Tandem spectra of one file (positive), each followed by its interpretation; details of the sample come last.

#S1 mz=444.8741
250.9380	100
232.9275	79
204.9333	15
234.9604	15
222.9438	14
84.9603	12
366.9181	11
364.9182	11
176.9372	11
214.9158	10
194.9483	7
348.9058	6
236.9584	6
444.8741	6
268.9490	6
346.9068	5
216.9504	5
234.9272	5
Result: Reads as inorganic or metal-containing ion. (p = 0.65). Retention time: 1.6 min.

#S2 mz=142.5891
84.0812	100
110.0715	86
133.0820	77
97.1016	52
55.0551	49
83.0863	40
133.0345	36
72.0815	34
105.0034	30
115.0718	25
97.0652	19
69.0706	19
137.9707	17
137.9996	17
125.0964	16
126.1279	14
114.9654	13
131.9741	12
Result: Formula: undetermined. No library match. Retention time: 1.6 min.

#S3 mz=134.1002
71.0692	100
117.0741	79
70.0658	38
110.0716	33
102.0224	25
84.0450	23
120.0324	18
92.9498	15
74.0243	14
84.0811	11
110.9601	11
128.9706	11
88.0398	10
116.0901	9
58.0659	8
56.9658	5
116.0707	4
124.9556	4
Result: Composition C5H13N2O2+; not identified further. The selected precursor is its M+1 isotope peak. Retention time: 1.6 min.

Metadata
Mass spectrometer: Q Exactive
Method: iterative inclusion list acquisition
Material: sewage sludge
Project: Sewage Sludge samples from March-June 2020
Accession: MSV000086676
